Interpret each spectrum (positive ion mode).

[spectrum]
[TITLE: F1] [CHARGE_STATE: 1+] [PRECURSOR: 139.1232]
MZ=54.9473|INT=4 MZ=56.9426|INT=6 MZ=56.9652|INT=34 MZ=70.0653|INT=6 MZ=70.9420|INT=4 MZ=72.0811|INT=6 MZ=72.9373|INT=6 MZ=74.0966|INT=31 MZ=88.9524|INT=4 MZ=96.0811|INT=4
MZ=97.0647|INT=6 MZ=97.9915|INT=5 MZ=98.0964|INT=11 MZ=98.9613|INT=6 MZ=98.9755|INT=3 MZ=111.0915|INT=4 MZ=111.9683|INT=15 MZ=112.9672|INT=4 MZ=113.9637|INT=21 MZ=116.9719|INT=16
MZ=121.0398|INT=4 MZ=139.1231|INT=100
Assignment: Tentative composition C8H15N2+. This spectrum alone may not be enough to confirm it. Observed at 3.5 min.

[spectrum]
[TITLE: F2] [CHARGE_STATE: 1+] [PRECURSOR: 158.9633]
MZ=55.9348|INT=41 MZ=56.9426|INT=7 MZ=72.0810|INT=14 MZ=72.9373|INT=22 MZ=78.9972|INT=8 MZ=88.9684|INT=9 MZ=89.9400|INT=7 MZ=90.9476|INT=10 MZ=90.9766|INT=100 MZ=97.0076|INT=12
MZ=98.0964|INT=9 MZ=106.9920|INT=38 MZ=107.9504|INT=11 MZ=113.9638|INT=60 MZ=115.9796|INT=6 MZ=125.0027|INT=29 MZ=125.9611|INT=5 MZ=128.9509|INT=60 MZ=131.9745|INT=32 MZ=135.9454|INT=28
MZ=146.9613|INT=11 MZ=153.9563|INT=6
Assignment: Likely inorganic or metal-containing ion. Confidence 0.80. Observed at 3.4 min.

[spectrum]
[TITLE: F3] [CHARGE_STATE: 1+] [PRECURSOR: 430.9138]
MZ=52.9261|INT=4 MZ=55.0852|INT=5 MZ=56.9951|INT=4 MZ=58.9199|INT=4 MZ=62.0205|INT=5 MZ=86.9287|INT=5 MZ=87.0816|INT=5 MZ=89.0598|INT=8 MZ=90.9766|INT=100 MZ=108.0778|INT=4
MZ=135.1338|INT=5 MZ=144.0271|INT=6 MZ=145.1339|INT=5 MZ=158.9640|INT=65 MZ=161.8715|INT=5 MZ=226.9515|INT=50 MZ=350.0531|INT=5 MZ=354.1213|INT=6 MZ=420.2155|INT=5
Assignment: Reads as salt cluster ion (C6H6O12Na7+). Confidence 0.84. Observed at 3.6 min.

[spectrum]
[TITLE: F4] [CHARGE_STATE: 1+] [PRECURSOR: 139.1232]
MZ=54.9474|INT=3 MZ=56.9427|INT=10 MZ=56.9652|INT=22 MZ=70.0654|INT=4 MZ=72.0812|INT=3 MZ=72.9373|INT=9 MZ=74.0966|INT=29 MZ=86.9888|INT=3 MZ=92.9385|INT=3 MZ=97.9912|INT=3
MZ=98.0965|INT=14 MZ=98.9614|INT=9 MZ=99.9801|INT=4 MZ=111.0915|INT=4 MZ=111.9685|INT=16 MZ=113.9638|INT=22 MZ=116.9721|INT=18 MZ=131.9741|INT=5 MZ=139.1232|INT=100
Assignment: Tentative composition C8H15N2+. This spectrum alone may not be enough to confirm it. Observed at 4.1 min.

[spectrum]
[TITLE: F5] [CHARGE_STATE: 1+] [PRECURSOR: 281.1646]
MZ=59.0768|INT=3 MZ=82.9450|INT=9 MZ=90.9767|INT=7 MZ=93.1240|INT=3 MZ=146.0601|INT=15(C9H8NO+ (C9H13N lost)) MZ=147.0681|INT=7 MZ=160.0758|INT=3(C10H10NO+ (C8H11N lost)) MZ=168.1746|INT=10 MZ=188.1068|INT=11(C12H14NO+ (C6H7N lost)) MZ=189.1152|INT=6
MZ=211.1805|INT=9 MZ=216.9506|INT=10 MZ=221.8418|INT=4 MZ=224.0942|INT=12(C14H12N2O+•) MZ=225.1023|INT=66(C14H13N2O+ (C4H8 lost)) MZ=226.1053|INT=12 MZ=238.1101|INT=23(C15H14N2O+•) MZ=239.1178|INT=35(C15H15N2O+ (C3H6 lost)) MZ=240.1215|INT=5 MZ=281.1645|INT=100(precursor)
Assignment: Tentative composition C18H21N2O+. Confidence 0.73. Observed at 4.5 min.

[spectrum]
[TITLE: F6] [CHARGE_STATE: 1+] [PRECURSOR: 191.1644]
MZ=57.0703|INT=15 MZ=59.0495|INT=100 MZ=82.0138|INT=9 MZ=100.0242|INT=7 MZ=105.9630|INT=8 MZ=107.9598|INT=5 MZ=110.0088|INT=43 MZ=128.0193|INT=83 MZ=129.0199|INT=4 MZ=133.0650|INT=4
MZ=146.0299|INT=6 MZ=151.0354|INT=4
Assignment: Likely formula C10H22O3 ([M+H]+, ion C10H23O3+). Much of the strong signal is not assigned to this ion. Observed at 3.6 min.

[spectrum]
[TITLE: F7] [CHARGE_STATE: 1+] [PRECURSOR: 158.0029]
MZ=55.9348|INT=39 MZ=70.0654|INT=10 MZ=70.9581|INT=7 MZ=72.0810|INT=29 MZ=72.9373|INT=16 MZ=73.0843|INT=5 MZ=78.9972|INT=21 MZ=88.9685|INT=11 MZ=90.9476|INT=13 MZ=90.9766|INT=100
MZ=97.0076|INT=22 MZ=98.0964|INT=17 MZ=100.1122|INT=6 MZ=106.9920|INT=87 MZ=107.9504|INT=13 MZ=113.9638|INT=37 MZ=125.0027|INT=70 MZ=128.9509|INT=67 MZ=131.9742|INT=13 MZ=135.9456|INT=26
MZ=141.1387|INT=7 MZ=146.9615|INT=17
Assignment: Not annotated. Observed at 3.2 min.

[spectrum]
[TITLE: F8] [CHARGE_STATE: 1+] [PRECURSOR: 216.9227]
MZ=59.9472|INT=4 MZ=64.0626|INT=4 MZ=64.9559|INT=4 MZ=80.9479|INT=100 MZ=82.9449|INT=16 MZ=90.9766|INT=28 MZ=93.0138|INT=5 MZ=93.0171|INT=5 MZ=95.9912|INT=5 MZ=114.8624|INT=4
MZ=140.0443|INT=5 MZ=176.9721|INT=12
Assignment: Reads as salt cluster ion (C2O2ClF3Na3+). Confidence 0.97. Observed at 4.0 min.

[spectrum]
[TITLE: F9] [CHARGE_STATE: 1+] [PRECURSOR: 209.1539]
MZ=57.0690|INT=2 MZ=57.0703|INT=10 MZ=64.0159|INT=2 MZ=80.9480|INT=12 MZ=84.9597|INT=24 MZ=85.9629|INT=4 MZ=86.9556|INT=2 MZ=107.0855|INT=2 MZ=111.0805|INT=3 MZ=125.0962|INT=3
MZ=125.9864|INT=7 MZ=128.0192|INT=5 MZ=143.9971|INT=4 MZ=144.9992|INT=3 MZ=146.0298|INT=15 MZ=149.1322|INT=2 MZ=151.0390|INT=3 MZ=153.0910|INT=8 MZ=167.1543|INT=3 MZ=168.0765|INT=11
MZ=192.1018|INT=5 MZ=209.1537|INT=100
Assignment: Ion formula C13H21O2+; adduct and structure open. A better scan would help confirm this. Observed at 3.7 min.

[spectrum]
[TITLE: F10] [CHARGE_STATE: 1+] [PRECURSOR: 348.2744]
MZ=69.0701|INT=10(C5H9+) MZ=81.0699|INT=10(C6H9+) MZ=85.1012|INT=27(C6H13+) MZ=90.9766|INT=7 MZ=93.0698|INT=7(C7H9+) MZ=95.0855|INT=15(C7H11+) MZ=97.1011|INT=8(C7H13+) MZ=113.0961|INT=26(C7H13O+) MZ=121.1012|INT=8(C9H13+) MZ=135.1169|INT=6(C10H15+)
MZ=139.1117|INT=13(C9H15O+) MZ=141.1276|INT=6(C9H17O+) MZ=147.1168|INT=7(C11H15+) MZ=165.1274|INT=8(C11H17O+ (C7H21NO4 lost)) MZ=183.1381|INT=7(C11H19O2+ (C7H19NO3 lost)) MZ=185.1173|INT=26(C10H17O3+ (C8H21NO2 lost)) MZ=189.1122|INT=8(C9H17O4+ (C9H21NO lost)) MZ=211.1328|INT=8 MZ=277.2160|INT=38(C18H29O2+ (H9NO3 lost)) MZ=278.2193|INT=11
MZ=295.2265|INT=100(C18H31O3+ (2 H2O + NH3 lost)) MZ=296.2301|INT=24
Assignment: Tentatively the lipid FA 18:1;O3 (C18H34O5, [M+NH4]+). Confidence 0.57. Observed at 4.1 min.

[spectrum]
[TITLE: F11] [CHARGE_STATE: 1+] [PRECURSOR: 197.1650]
MZ=62.9820|INT=42 MZ=73.0398|INT=8(C2H5N2O+ (C9H16 lost)) MZ=81.0700|INT=11(C6H9+ (C5H12N2O lost)) MZ=84.0808|INT=7(C5H10N+ (C6H11NO lost)) MZ=95.0854|INT=16(C7H11+ (C4H10N2O lost)) MZ=98.0965|INT=15(C6H12N+ (C5H9NO lost)) MZ=101.0598|INT=6 MZ=106.9918|INT=15 MZ=112.1265|INT=7 MZ=113.0708|INT=18(C5H9N2O+ (C6H12 lost))
MZ=125.0026|INT=9 MZ=126.9554|INT=6 MZ=132.9510|INT=6 MZ=134.9154|INT=8 MZ=137.1323|INT=13(C10H17+ (CH4N2O lost)) MZ=153.1385|INT=26(C9H17N2+ (C2H4O lost)) MZ=154.1589|INT=36(C10H20N+ (HNCO lost)) MZ=157.0278|INT=7 MZ=158.0028|INT=11 MZ=168.1618|INT=12
MZ=182.0292|INT=7 MZ=197.1649|INT=100(precursor)
Assignment: Tentative composition C11H21N2O+. Confidence 0.70. Observed at 3.8 min.
Possible structures for C11H20N2O [M+H]+ (probability): CC(C)=CCCC(C)=CCNC(N)=O (in silico): 0.15; something else: 0.85

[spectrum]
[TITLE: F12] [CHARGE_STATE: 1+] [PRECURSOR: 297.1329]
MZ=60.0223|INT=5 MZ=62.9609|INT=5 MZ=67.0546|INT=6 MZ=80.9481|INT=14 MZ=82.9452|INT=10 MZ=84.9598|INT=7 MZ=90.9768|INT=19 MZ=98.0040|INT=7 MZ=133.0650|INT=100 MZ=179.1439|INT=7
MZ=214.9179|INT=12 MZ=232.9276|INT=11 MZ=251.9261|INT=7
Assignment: Formula candidates: C15H21O6+ (score 0.17, explains 33%). Fragments with one fitting formula: 67.0546 C5H7+. Observed at 4.6 min.

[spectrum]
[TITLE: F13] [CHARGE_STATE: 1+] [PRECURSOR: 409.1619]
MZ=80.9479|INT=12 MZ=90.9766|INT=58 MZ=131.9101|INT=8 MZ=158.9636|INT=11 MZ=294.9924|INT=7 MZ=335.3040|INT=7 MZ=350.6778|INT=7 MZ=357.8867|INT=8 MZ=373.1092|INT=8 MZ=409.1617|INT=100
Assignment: Tentative composition C22H26NaO6+. This ion alone may not settle the call. Observed at 4.4 min.

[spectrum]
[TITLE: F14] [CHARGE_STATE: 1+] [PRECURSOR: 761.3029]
MZ=52.0160|INT=3 MZ=91.9166|INT=4 MZ=94.0654|INT=4(C6H8N+) MZ=96.1134|INT=4 MZ=99.0559|INT=5(C4H7N2O+) MZ=112.0179|INT=4 MZ=120.0384|INT=4 MZ=146.1488|INT=5 MZ=167.1226|INT=5 MZ=169.8353|INT=5
MZ=170.9980|INT=4 MZ=184.0737|INT=12 MZ=185.0766|INT=6 MZ=210.1903|INT=5 MZ=289.0391|INT=5 MZ=299.1387|INT=100(C17H19N2O3+) MZ=300.1422|INT=20 MZ=313.2329|INT=5 MZ=357.0994|INT=5(C20H13N4O3+) MZ=465.3713|INT=5
Assignment: [M+H]+ of C39H44N4O12; a weak lead is C=CC1=C(C)C(=Cc2[nH]c(Cc3[nH]c(C=C4NC(=O)C(C)=C4C=C)c(C)c3CCC(=O)O)c(CCC(=O)OC3C(O)OC(C(=O)O)C(O)C3O)c2C)NC1=O or something close to it. Confidence 0.50. Observed at 4.6 min.
Possible structures for C39H44N4O12 [M+H]+ (probability): Bilirubin glucuronide, C=CC1=C(C)C(=Cc2[nH]c(Cc3[nH]c(C=C4NC(=O)C(C)=C4C=C)c(C)c3CCC(=O)O)c(CCC(=O)OC3OC(C(=O)O)C(O)C(O)C3O)c2C)NC1=O: 0.16; mono(glucosyluronic acid)bilirubin, C=CC1=C(C)C(=Cc2[nH]c(Cc3[nH]c(C=C4NC(=O)C(C)=C4C=C)c(C)c3CCC(=O)OC3OC(C(=O)O)C(O)C(O)C3O)c(CCC(=O)O)c2C)NC1=O: 0.15; C=CC1=C(C)C(=Cc2[nH]c(Cc3[nH]c(C=C4NC(=O)C(C)=C4C=C)c(C)c3CCC(=O)O)c(CCC(=O)OC3C(O)OC(C(=O)O)C(O)C3O)c2C)NC1=O: 0.05; something else: 0.64

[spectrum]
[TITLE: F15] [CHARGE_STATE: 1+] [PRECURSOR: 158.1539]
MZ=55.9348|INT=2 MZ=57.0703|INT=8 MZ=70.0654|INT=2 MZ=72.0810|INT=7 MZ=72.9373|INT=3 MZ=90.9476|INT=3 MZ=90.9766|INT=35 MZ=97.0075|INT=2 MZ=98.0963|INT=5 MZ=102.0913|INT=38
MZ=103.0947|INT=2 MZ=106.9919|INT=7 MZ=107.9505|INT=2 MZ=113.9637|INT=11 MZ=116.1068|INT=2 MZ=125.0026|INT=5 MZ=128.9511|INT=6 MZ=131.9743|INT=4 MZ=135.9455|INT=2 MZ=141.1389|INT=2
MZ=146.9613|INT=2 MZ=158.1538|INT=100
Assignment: Likely formula C9H19NO ([M+H]+, ion C9H20NO+). Observed at 4.1 min.

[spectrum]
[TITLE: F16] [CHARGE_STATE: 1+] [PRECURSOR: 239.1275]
MZ=59.0496|INT=64(C3H7O+ (C10H12O3 lost)) MZ=84.9597|INT=8 MZ=89.0596|INT=11(C4H9O2+ (C9H10O2 lost)) MZ=90.9765|INT=13 MZ=100.1121|INT=12 MZ=105.0336|INT=100(C7H5O+ (C6H14O3 lost)) MZ=118.1384|INT=8 MZ=122.9051|INT=6 MZ=123.0805|INT=18(C8H11O+ (C5H8O3 lost)) MZ=133.0863|INT=8(C6H13O3+ (C7H6O lost))
MZ=145.9311|INT=6 MZ=146.0599|INT=12 MZ=146.9161|INT=6 MZ=147.0679|INT=18 MZ=155.1603|INT=6 MZ=163.0752|INT=78(C10H11O2+ (C3H8O2 lost)) MZ=163.1112|INT=11(C11H15O+ (C2H4O3 lost)) MZ=163.8524|INT=6 MZ=163.8939|INT=7 MZ=211.1237|INT=7
MZ=212.9030|INT=7 MZ=216.9512|INT=9
Assignment: Tentative composition C13H19O4+. Likely class: Benzene and substituted derivatives. Confidence 0.55. Observed at 3.9 min.

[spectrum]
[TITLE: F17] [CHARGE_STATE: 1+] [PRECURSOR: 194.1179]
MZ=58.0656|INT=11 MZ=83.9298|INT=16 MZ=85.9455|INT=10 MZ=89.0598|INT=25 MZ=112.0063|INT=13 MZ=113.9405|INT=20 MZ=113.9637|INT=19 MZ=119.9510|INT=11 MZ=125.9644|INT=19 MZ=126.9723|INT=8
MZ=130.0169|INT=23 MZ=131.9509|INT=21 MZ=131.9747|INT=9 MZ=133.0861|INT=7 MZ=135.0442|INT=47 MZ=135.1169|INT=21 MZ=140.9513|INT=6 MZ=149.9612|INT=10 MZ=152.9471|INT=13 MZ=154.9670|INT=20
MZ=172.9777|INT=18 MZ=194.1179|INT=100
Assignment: Tentative composition C11H16NO2+. A better scan would help confirm this. Observed at 4.4 min.

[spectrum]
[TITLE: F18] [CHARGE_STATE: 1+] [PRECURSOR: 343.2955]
MZ=80.9480|INT=4 MZ=83.9402|INT=3 MZ=90.9767|INT=5 MZ=101.9990|INT=3 MZ=105.0336|INT=7(C7H5O+) MZ=109.0650|INT=10(C7H9O+) MZ=123.0805|INT=5(C8H11O+) MZ=134.0162|INT=3 MZ=163.0752|INT=10(C10H11O2+ (C9H28N2O lost)) MZ=173.8640|INT=4
MZ=196.2412|INT=3 MZ=240.2320|INT=100(C15H30NO+ (C4H9NO2 lost)) MZ=241.2347|INT=19 MZ=282.8904|INT=3 MZ=291.1948|INT=8 MZ=304.8449|INT=4 MZ=317.0245|INT=4 MZ=330.4104|INT=4
Assignment: Lauramidopropyl betaine, CCCCCCCCCCCC(=O)NCCC[N+](C)(C)CC(=O)[O-] or a close isomer (C19H39N2O3, [M]+). Likely class: Carboxylic acids and derivatives. A better scan would help confirm this. Confidence 0.91. Observed at 4.2 min.
Possible structures for C19H38N2O3 [M]+ (probability): Lauramidopropyl betaine, CCCCCCCCCCCC(=O)NCCC[N+](C)(C)CC(=O)[O-]: 0.91; something else: 0.09

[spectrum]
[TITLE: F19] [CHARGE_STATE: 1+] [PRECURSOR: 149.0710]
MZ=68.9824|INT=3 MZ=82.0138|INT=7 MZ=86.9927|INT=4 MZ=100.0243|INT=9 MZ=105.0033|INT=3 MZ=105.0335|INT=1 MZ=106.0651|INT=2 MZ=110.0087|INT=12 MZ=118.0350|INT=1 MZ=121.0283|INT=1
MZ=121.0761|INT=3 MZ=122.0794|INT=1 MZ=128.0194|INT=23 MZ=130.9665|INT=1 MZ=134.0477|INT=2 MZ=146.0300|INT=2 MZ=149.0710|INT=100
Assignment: Tentative composition C8H9N2O+. Observed at 2.7 min.

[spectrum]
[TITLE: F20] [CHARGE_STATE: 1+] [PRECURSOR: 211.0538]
MZ=80.9479|INT=9 MZ=82.0334|INT=3 MZ=82.9450|INT=5 MZ=86.9953|INT=3 MZ=88.9527|INT=6 MZ=99.9184|INT=3 MZ=105.0335|INT=10(C7H5O+ (C2H6N2OS lost)) MZ=145.0368|INT=4 MZ=146.0299|INT=7 MZ=147.0298|INT=3
MZ=149.0600|INT=10(C9H9O2+ (H2N2S lost)) MZ=151.0327|INT=5(C7H7N2S+ (C2H4O2 lost)) MZ=164.8759|INT=4 MZ=168.0767|INT=12 MZ=179.0274|INT=100(C8H7N2OS+ (CH4O lost)) MZ=180.0309|INT=8 MZ=192.1024|INT=4
Assignment: Likely formula C9H10N2O2S ([M+H]+, ion C9H11N2O2S+). Confidence 0.74. Observed at 3.1 min.

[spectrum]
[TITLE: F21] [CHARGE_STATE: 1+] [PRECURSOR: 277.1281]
MZ=80.9479|INT=37 MZ=90.9766|INT=7 MZ=97.0648|INT=5(C6H9O+ (C6H12O6 lost)) MZ=111.0075|INT=3 MZ=115.0388|INT=4 MZ=123.0805|INT=3 MZ=129.0185|INT=10(C5H5O4+ (C7H16O3 lost)) MZ=133.0497|INT=11(C5H9O4+ (C7H12O3 lost)) MZ=149.0232|INT=10(C8H5O3+ (C4H16O4 lost)) MZ=157.0495|INT=100(C7H9O4+ (C5H12O3 lost))
MZ=158.0528|INT=11 MZ=170.1972|INT=3 MZ=193.8795|INT=3 MZ=203.0917|INT=5(C9H15O5+ (C3H6O2 lost))
Assignment: Likely Triethyl citrate, CCOC(=O)CC(O)(CC(=O)OCC)C(=O)OCC (C12H20O7, [M+H]+). Likely class: Carboxylic acids and derivatives. Confidence 0.84. Observed at 3.6 min.
Possible structures for C12H20O7 [M+H]+ (probability): Triethyl citrate, CCOC(=O)CC(O)(CC(=O)OCC)C(=O)OCC: 0.84; something else: 0.16

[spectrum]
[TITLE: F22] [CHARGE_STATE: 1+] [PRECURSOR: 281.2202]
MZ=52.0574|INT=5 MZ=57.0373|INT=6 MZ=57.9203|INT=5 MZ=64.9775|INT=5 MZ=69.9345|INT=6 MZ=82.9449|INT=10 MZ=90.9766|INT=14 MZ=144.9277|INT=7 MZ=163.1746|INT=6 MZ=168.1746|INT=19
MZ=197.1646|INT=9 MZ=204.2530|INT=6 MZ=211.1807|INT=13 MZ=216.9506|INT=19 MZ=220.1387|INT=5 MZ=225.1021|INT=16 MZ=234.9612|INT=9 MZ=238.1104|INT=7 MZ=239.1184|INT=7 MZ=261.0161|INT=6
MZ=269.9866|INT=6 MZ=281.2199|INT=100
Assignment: Ion formula C14H30N2NaO2+; adduct and structure open. This ion alone may not settle the call. Observed at 4.4 min.

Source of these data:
Sample origin: Mus sp.
Instrument: Q Exactive
Sample metadata: material: large intestine lumen contents
Dataset: Mice GI lumen contents
